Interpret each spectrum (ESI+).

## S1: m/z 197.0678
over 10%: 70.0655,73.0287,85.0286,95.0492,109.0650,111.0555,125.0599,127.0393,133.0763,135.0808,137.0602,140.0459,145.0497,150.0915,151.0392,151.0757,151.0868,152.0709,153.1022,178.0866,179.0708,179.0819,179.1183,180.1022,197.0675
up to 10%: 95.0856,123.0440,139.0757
Fragments with one fitting formula: 152.0709 C8H10NO2+, 145.0497 C6H9O4+, 140.0459 C5H6N3O2+, 137.0602 C8H9O2+, 133.0763 C8H9N2+, 127.0393 C6H7O3+, 125.0599 C7H9O2+, 123.0440 C7H7O2+, 111.0555 C5H7N2O+, 95.0492 C6H7O+, 73.0287 C3H5O2+, 70.0655 C4H8N+. Possible markers: 70.0655 (proline immonium). Formula: undetermined. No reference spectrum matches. Elutes at 1.0 min.

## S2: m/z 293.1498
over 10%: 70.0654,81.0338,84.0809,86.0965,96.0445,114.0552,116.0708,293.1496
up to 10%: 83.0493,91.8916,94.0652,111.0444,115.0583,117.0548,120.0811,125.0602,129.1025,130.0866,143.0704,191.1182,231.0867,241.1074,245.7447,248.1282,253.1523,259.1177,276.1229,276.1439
Ion formula probably C15H21N2O4+. This spectrum alone may not be enough to confirm it. Elutes at 0.9 min.
Fragment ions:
m/z 70.0654 C4H8N+
m/z 81.0338 C5H5O+
m/z 83.0493 C5H7O+
m/z 84.0809 C5H10N+
m/z 86.0965 C5H12N+
m/z 94.0652 C6H8N+ (loss of C9H13NO4)
m/z 96.0445 C5H6NO+ (loss of C10H15NO3)
m/z 111.0444 C6H7O2+ (loss of C9H14N2O2)
m/z 114.0552 C5H8NO2+ (loss of C10H13NO2)
m/z 116.0708 C5H10NO2+ (loss of C10H11NO2)
m/z 117.0548 C5H9O3+ (loss of C10H12N2O)
m/z 120.0811 C8H10N+ (loss of C7H11NO4)
m/z 125.0602 C7H9O2+ (loss of C8H12N2O2)
m/z 129.1025 C6H13N2O+ (loss of C9H8O3)
m/z 130.0866 C6H12NO2+ (loss of C9H9NO2)
m/z 143.0704 C7H11O3+ (loss of C8H10N2O)
m/z 191.1182 C11H15N2O+ (loss of C4H6O3)
m/z 248.1282 C14H18NO3+ (loss of CH3NO)
m/z 276.1229 C15H18NO4+ (loss of NH3)
m/z 293.1496 precursor

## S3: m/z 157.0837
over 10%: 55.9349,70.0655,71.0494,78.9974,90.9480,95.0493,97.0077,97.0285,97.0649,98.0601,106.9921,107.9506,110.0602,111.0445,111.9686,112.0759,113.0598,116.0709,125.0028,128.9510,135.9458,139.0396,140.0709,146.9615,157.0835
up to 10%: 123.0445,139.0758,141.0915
Fragments with one fitting formula: 116.0709 C5H10NO2+, 113.0598 C6H9O2+, 112.0759 C6H10NO+, 111.0445 C6H7O2+, 110.0602 C6H8NO+, 98.0601 C5H8NO+, 97.0285 C5H5O2+. Formula: undetermined. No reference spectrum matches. Elutes at 0.7 min.

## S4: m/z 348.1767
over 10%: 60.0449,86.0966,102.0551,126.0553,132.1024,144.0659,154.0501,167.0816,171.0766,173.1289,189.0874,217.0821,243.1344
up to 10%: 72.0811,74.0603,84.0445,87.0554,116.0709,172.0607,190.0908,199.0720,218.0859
[M+H]+ of C14H25N3O7; a weak lead is Ser-Glu-Ile, CCC(C)C(NC(=O)C(CCC(=O)O)NC(=O)C(N)CO)C(=O)O or something close to it. Class: Carboxylic acids and derivatives. Elutes at 1.0 min.
Possible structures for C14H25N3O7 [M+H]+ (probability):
0.24 Ser-Glu-Leu, CC(C)CC(NC(=O)C(CCC(=O)O)NC(=O)C(N)CO)C(=O)O
0.07 Ser-Glu-Ile, CCC(C)C(NC(=O)C(CCC(=O)O)NC(=O)C(N)CO)C(=O)O
0.69 something else
Fragment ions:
m/z 60.0449 C2H6NO+
m/z 72.0811 C4H10N+
m/z 74.0603 C3H8NO+
m/z 84.0445 C4H6NO+
m/z 86.0966 C5H12N+
m/z 87.0554 C3H7N2O+
m/z 102.0551 C4H8NO2+
m/z 116.0709 C5H10NO2+
m/z 126.0553 C6H8NO2+
m/z 132.1024 C6H14NO2+
m/z 144.0659 C6H10NO3+
m/z 154.0501 C7H8NO3+ (loss of C7H18N2O4)
m/z 167.0816 C8H11N2O2+ (loss of C6H15NO5)
m/z 171.0766 C7H11N2O3+ (loss of C7H15NO4)
m/z 172.0607 C7H10NO4+ (loss of C7H16N2O3)
m/z 173.1289 C8H17N2O2+ (loss of C6H9NO5)
m/z 189.0874 C7H13N2O4+ (loss of C7H13NO3)
m/z 199.0720 C8H11N2O4+ (loss of C6H15NO3)
m/z 217.0821 C8H13N2O5+ (loss of C6H13NO2)
m/z 243.1344 C11H19N2O4+ (loss of C3H7NO3)

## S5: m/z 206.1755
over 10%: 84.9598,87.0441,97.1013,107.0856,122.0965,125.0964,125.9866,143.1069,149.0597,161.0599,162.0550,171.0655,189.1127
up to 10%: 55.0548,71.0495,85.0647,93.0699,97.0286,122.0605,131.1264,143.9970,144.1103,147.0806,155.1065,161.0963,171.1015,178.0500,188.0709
C10H24NO3+; most likely C10H20O3 as [M+NH4]+. No structure assigned. Elutes at 1.0 min.
Fragment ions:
m/z 55.0548 C4H7+ (loss of C6H17NO3)
m/z 71.0495 C4H7O+ (loss of C6H17NO2)
m/z 85.0647 C5H9O+ (loss of C5H15NO2)
m/z 87.0441 C4H7O2+ (loss of C6H17NO)
m/z 93.0699 C7H9+ (loss of C3H15NO3)
m/z 97.1013 C7H13+ (loss of C3H11NO3)
m/z 107.0856 C8H11+ (loss of C2H13NO3)
m/z 125.0964 C8H13O+ (loss of C2H11NO2)
m/z 143.1069 C8H15O2+ (loss of C2H9NO)

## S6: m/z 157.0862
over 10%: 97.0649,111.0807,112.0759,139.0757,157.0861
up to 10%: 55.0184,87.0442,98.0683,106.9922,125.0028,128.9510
C8H13O3+; most likely C8H12O3 as [M+H]+. No structure assigned. This scan alone may not settle the call. Elutes at 0.9 min.
Fragment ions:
m/z 55.0184 C3H3O+ (loss of C5H10O2)
m/z 87.0442 C4H7O2+ (loss of C4H6O)
m/z 97.0649 C6H9O+ (loss of C2H4O2)
m/z 111.0807 C7H11O+ (loss of CH2O2)
m/z 139.0757 C8H11O2+ (loss of H2O)
m/z 157.0861 precursor

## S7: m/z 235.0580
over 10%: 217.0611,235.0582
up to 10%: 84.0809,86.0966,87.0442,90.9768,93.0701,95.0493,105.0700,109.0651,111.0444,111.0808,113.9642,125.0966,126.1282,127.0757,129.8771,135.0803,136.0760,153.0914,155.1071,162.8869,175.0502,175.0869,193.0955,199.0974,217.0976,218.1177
Fragments with one fitting formula: 127.0757 C7H11O2+, 111.0808 C7H11O+, 111.0444 C6H7O2+, 109.0651 C7H9O+, 105.0700 C8H9+, 95.0493 C6H7O+, 93.0701 C7H9+, 87.0442 C4H7O2+, 86.0966 C5H12N+, 84.0809 C5H10N+. Possible markers: 86.0966 (leucine or isoleucine immonium), 84.0809 (lysine or pipecolate immonium). Formula: undetermined. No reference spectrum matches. Elutes at 1.0 min.

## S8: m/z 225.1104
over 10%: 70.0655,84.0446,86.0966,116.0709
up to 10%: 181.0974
Fragments with one fitting formula: 116.0709 C5H10NO2+, 86.0966 C5H12N+, 70.0655 C4H8N+. Possible markers: 86.0966 (leucine or isoleucine immonium), 70.0655 (proline immonium). Formula: undetermined. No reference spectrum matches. Elutes at 0.8 min.

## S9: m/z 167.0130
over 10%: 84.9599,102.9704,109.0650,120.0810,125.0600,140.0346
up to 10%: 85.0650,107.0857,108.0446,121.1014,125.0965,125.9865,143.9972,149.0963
Likely calcium adduct ion: CaC5H7N2O2+. Elutes at 0.8 min.

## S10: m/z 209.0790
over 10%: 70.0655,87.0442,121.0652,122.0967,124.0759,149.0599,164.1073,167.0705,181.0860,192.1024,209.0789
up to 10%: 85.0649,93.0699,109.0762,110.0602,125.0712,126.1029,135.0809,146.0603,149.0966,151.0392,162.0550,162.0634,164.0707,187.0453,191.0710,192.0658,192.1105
Fragments with one fitting formula: 126.1029 C6H12N3+, 93.0699 C7H9+, 87.0442 C4H7O2+, 85.0649 C5H9O+, 70.0655 C4H8N+. Possible markers: 70.0655 (proline immonium). Formula: undetermined. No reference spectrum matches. Elutes at 0.9 min.

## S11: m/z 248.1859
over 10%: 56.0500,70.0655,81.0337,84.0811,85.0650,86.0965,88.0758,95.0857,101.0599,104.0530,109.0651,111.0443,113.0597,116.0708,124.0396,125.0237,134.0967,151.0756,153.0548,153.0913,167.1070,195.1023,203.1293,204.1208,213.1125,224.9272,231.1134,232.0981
C12H26NO4+; most likely C12H25NO4 as [M+H]+. No structure assigned. Elutes at 1.0 min.
Fragment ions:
m/z 56.0500 C3H6N+ (loss of C9H20O4)
m/z 70.0655 C4H8N+ (loss of C8H18O4)
m/z 81.0337 C5H5O+ (loss of C7H21NO3)
m/z 84.0811 C5H10N+ (loss of C7H16O4)
m/z 85.0650 C5H9O+ (loss of C7H17NO3)
m/z 86.0965 C5H12N+ (loss of C7H14O4)
m/z 88.0758 C4H10NO+ (loss of C8H16O3)
m/z 95.0857 C7H11+ (loss of C5H15NO4)
m/z 101.0599 C5H9O2+ (loss of C7H17NO2)
m/z 109.0651 C7H9O+ (loss of C5H17NO3)
m/z 111.0443 C6H7O2+ (loss of C6H19NO2)
m/z 113.0597 C6H9O2+ (loss of C6H17NO2)
m/z 116.0708 C5H10NO2+ (loss of C7H16O2)
m/z 134.0967 C9H12N+ (loss of C3H14O4)
m/z 153.0913 C9H13O2+ (loss of C3H13NO2)
m/z 167.1070 C10H15O2+ (loss of C2H11NO2)

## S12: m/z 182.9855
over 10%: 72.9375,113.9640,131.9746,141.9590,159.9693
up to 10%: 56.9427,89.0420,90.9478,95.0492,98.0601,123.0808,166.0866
Reads as inorganic or metal-containing ion. Elutes at 0.8 min.

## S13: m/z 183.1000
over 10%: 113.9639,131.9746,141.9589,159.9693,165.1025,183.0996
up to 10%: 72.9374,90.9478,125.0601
Reads as inorganic or metal-containing ion. Elutes at 0.9 min.

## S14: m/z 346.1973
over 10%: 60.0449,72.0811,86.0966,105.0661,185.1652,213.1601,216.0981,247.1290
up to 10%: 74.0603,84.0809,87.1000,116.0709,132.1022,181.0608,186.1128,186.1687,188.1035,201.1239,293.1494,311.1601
C15H28N3O6+; most likely C15H27N3O6 as [M+H]+. No structure assigned. Class: Polypeptides. Elutes at 0.7 min.
Possible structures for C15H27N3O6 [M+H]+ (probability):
0.11 Val-Leu-Asp, CC(C)CC(NC(=O)C(N)C(C)C)C(=O)NC(CC(=O)O)C(=O)O
0.05 Val-Ile-Asp, CCC(C)C(NC(=O)C(N)C(C)C)C(=O)NC(CC(=O)O)C(=O)O
0.03 Leu-Val-Asp, CC(C)CC(N)C(=O)NC(C(=O)NC(CC(=O)O)C(=O)O)C(C)C
0.81 something else
Fragment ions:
m/z 60.0449 C2H6NO+
m/z 72.0811 C4H10N+
m/z 74.0603 C3H8NO+
m/z 84.0809 C5H10N+
m/z 86.0966 C5H12N+
m/z 105.0661 C3H9N2O2+
m/z 116.0709 C5H10NO2+
m/z 132.1022 C6H14NO2+
m/z 181.0608 C8H9N2O3+ (loss of C7H19NO3)
m/z 185.1652 C10H21N2O+ (loss of C5H7NO5)
m/z 186.1128 C9H16NO3+ (loss of C6H12N2O3)
m/z 188.1035 C7H14N3O3+ (loss of C8H14O3)
m/z 201.1239 C9H17N2O3+ (loss of C6H11NO3)
m/z 213.1601 C11H21N2O2+ (loss of C4H7NO4)
m/z 216.0981 C8H14N3O4+ (loss of C7H14O2)
m/z 247.1290 C10H19N2O5+ (loss of C5H9NO)
m/z 293.1494 C15H21N2O4+ (loss of 2 H2O + NH3)
m/z 311.1601 C15H23N2O5+ (loss of H2O + NH3)

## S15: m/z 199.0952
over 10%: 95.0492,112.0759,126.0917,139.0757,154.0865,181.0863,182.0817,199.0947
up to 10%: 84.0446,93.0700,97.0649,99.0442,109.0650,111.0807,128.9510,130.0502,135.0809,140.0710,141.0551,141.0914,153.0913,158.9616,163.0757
Ion formula probably C8H16NaO4+. Another ion of the same compound would help confirm this. Much of the strong signal is not assigned to this ion. Elutes at 0.7 min.

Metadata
Source: Homo sapiens
Instrument: Q Exactive
Study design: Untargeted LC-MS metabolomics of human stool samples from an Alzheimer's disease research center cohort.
Material: stool
Study: U19 Stanford ADRC Samples
MassIVE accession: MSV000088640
